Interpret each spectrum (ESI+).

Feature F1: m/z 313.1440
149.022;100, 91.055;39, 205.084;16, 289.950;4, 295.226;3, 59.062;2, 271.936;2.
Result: [M+H]+ of C19H20O4; a weak lead is Benzyl butyl phthalate, CCCCOC(=O)c1ccccc1C(=O)OCc1ccccc1 or something close to it. A better scan would help confirm this. tR 62 s.
Possible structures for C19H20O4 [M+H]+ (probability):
  Benzyl butyl phthalate, CCCCOC(=O)c1ccccc1C(=O)OCc1ccccc1, p=42%
  other, p=58%
Assigned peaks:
  91.055 C7H7+
  149.022 C8H5O3+

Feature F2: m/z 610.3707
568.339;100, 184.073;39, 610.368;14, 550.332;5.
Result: A weak lead: PC 21:1;O2, C29H56NO10P, [M+H]+. tR 69 s.
Assigned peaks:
  184.073 C5H15NO4P+
  610.368 C29H57NO10P+ (precursor)

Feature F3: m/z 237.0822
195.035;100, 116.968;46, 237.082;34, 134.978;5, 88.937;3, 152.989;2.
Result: Likely calcium adduct ion: CaC8H21O3S+. tR 60 s.

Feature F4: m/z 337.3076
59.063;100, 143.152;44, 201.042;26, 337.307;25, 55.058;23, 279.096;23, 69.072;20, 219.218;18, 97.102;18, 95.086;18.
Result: Tentative composition C22H41O2+. A better scan would help confirm this. Much of the strong signal is not assigned to this ion. tR 74 s.

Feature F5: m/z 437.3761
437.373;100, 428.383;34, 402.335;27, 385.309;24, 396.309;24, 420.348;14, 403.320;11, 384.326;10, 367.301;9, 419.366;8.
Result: Precursor loses H2O to 419.366. Formula: undetermined. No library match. tR 53 s.

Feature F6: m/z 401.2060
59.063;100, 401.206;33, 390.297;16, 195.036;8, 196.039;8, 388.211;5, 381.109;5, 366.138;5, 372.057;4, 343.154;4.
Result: Ion formula C22H29N2O5+; adduct and structure open. This ion alone may not settle the call. Much of the strong signal is not assigned to this ion. tR 58 s.

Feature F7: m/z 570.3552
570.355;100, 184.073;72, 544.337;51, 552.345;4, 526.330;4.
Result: Ion C30H53NO7P+, likely [M+H]+ of C30H52NO7P; structure open. Class: Glycerophospholipids. A better scan would help confirm this. tR 81 s.
Assigned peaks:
  184.073 C5H15NO4P+
  526.330 C28H49NO6P+
  552.345 C30H51NO6P+
  570.355 C30H53NO7P+ (precursor)

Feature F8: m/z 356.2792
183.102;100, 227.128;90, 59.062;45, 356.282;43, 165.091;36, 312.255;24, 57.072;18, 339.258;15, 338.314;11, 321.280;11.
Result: Tentative composition C20H38NO4+. tR 77 s.
Assigned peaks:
  165.091 C10H13O2+
  183.102 C10H15O3+
  227.128 C12H19O4+
  312.255 C18H34NO3+
  356.282 C20H38NO4+ (precursor)

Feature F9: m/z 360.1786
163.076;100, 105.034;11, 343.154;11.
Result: [M+NH4]+ of C20H22O5; a weak lead is Di(propylene glycol) dibenzoate, CC(COCC(C)OC(=O)c1ccccc1)OC(=O)c1ccccc1 or something close to it. tR 57 s.
Possible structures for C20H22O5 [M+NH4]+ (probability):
  Di(propylene glycol) dibenzoate, CC(COCC(C)OC(=O)c1ccccc1)OC(=O)c1ccccc1, p=29%
  2-(2-benzoyloxypropoxy)propyl benzoate, CC(COC(=O)c1ccccc1)OCC(C)OC(=O)c1ccccc1, p=10%
  2-(1-benzoyloxypropan-2-yloxy)propyl benzoate, CC(COC(=O)c1ccccc1)OC(C)COC(=O)c1ccccc1, p=8%
  3-(3-benzoyloxypropoxy)propyl benzoate, O=C(OCCCOCCCOC(=O)c1ccccc1)c1ccccc1, p=7%
  other, p=46%
Assigned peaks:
  105.034 C7H5O+
  163.076 C10H11O2+
  343.154 C20H23O5+

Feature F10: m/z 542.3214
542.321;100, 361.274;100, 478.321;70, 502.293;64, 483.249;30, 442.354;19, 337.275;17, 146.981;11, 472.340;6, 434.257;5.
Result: A weak lead: LPC 18:2, C26H50NO7P, [M+Na]+. This ion alone may not settle the call. tR 76 s.
Assigned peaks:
  146.981 C2H5NaO4P+
  337.275 C21H37O3+
  361.274 C23H37O3+
  483.249 C23H41NaO7P+
  542.321 C26H50NNaO7P+ (precursor)

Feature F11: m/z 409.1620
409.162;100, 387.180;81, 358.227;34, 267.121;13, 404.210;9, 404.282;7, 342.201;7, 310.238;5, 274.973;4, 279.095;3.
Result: Tentative composition C22H26NaO6+. This ion alone may not settle the call. Much of the strong signal is not assigned to this ion. tR 35 s.

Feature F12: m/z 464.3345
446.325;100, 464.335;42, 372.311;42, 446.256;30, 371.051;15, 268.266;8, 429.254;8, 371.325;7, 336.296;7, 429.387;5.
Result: Tentative composition C27H46NO5+. Class: Steroids and steroid derivatives. tR 61 s.
Possible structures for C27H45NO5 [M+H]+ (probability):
  CC1CCC2N(C1)CC1C(C(O)CC3(O)C1CC1C3CC(O)C3CC(O)CCC31C)C2(C)O, p=34%
  other, p=66%
Assigned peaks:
  372.311 C21H42NO4+
  446.325 C27H44NO4+
  464.335 C27H46NO5+ (precursor)

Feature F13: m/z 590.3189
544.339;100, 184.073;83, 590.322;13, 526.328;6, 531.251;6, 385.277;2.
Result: Tentative composition C30H50NNaO7P+. tR 71 s.

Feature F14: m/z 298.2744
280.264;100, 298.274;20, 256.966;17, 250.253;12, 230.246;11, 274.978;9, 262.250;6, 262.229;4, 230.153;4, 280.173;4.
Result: Tentative composition C18H36NO2+. A better scan would help confirm this. tR 80 s.
Assigned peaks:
  250.253 C17H32N+
  280.264 C18H34NO+
  298.274 C18H36NO2+ (precursor)

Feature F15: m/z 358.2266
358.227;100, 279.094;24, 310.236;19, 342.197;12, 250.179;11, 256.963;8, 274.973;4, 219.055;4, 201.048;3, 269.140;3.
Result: Tentative composition C24H28N3+. tR 34 s.

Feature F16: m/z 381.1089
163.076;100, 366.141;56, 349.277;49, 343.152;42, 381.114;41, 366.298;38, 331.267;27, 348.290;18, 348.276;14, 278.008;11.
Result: Ion formula C20H22KO5+; adduct and structure open. This ion alone may not settle the call. Much of the strong signal is not assigned to this ion. tR 57 s.

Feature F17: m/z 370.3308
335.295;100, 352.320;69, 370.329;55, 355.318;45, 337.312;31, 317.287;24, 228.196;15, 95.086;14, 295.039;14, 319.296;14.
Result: Precursor loses H2O + NH3 to 335.295. By mass alone: 95.086 C7H11+. Formula: undetermined. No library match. tR 75 s.

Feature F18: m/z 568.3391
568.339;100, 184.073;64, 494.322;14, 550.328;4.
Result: Likely the lipid LPC 22:6 (C30H50NO7P, [M+H]+). tR 68 s.
Assigned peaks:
  184.073 C5H15NO4P+
  550.328 C30H49NO6P+
  568.339 C30H51NO7P+ (precursor)

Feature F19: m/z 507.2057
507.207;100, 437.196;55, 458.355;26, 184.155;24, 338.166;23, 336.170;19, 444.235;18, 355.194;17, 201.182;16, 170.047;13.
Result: Formula: undetermined. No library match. tR 39 s.

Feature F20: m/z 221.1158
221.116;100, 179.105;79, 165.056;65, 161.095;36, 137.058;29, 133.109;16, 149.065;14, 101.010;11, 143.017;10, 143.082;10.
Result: Ion formula C13H17O3+; adduct and structure open. A better scan would help confirm this. tR 54 s.

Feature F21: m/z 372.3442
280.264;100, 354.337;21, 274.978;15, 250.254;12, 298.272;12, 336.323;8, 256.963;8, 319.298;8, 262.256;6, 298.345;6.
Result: Tentative composition C22H46NO3+. A better scan would help confirm this. Much of the strong signal is not assigned to this ion. tR 80 s.

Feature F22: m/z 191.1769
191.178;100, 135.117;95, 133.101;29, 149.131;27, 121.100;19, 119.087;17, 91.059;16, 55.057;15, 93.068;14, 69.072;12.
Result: Precursor loses C3H6 to 149.131. By mass alone: 133.101 C10H13+. Formula: undetermined. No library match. tR 50 s.

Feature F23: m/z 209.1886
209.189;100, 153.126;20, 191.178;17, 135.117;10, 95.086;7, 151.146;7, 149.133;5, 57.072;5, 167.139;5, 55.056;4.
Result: Ion formula C14H25O+; adduct and structure open. A better scan would help confirm this. tR 50 s.

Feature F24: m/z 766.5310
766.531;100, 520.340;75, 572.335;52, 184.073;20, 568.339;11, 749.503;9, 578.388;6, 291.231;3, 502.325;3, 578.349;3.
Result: Tentative composition C39H76NO13+. A better scan would help confirm this. tR 79 s.

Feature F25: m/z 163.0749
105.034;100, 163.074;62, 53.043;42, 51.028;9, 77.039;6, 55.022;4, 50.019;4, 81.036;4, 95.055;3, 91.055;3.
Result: Tentative composition C10H11O2+. Possibly formed in the source. tR 57 s.
Assigned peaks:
  77.039 C6H5+
  105.034 C7H5O+
  163.074 C10H11O2+ (precursor)

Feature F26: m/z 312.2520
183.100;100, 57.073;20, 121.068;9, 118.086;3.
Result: Tentative composition C18H34NO3+. A better scan would help confirm this. tR 77 s.

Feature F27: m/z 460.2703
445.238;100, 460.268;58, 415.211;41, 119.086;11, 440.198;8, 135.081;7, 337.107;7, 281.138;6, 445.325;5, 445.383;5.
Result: By mass alone: 135.081 C9H11O+, 119.086 C9H11+. Formula: undetermined. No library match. tR 41 s.

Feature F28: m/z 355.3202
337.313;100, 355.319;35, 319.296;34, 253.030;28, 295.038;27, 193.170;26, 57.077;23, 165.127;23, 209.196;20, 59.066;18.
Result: Tentative composition C22H43O3+. A better scan would help confirm this. tR 75 s.

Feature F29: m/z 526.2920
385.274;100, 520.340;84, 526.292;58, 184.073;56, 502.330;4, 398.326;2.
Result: Tentative composition C27H45NO7P+. Class: Glycerophospholipids. tR 71 s.
Assigned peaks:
  184.073 C5H15NO4P+
  385.274 C25H37O3+
  526.292 C27H45NO7P+ (precursor)

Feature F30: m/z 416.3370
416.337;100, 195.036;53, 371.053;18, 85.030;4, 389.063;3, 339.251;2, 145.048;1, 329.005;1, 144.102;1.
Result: Tentative composition C23H46NO5+. A better scan would help confirm this. tR 66 s.

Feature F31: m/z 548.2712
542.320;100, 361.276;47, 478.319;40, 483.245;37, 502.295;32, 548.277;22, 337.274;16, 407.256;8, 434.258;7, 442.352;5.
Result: Tentative composition C27H44NNaO7P+. This ion alone may not settle the call. tR 76 s.

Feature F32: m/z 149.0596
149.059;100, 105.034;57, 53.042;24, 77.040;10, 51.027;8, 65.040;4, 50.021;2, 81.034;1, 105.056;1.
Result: Tentatively 2-Hydroxyethyl benzoate, O=C(OCCO)c1ccccc1 (C9H10O3, [M+H-H2O]+). tR 39 s.
Possible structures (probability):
  2-Hydroxyethyl benzoate, O=C(OCCO)c1ccccc1 as [M+H-H2O]+, p=54%
  Vinyl benzoate, C=COC(=O)c1ccccc1 as [M+H]+, p=8%
  other, p=38%
Assigned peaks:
  105.034 C7H5O+
  149.059 C9H9O2+ (precursor)

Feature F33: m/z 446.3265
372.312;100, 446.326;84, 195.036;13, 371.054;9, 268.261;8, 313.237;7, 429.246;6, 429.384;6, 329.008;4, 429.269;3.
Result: Tentative composition C27H44NO4+. A better scan would help confirm this. tR 61 s.

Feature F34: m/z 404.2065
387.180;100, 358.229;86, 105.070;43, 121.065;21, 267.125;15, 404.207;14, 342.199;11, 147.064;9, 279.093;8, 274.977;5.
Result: Tentative composition C22H30NO6+. tR 35 s.
Possible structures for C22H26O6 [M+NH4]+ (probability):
  Cc1ccc(C2OC3COC(c4ccc(C)cc4)OC3C(C(O)CO)O2)cc1, p=31%
  Cc1ccccc1C1OC2COC(c3ccccc3C)OC2C(C(O)CO)O1, p=6%
  CC1(c2ccccc2)OC2COC(C)(c3ccccc3)OC2C(C(O)CO)O1, p=6%
  Cc1ccc(C2OCC(C(O)C(O)C3COC(c4ccc(C)cc4)O3)O2)cc1, p=3%
  other, p=54%
Assigned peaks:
  105.070 C8H9+
  121.065 C8H9O+
  147.064 C6H11O4+
  267.125 C17H17NO2+•
  387.180 C22H27O6+
  404.207 C22H30NO6+ (precursor)

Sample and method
Sample origin: Rattus norvegicus
Preparation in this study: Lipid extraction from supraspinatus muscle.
Study design: Rats received bilateral rotator cuff tears of the supraspinatus muscle. Muscle lipidomes were profiled at 0, 10, 30 and 60 days after surgery to follow changes over time.
Time: 10 days after surgery
Setting: left shoulder
Material: supraspinatus muscle
Health: rotator cuff tear
Study: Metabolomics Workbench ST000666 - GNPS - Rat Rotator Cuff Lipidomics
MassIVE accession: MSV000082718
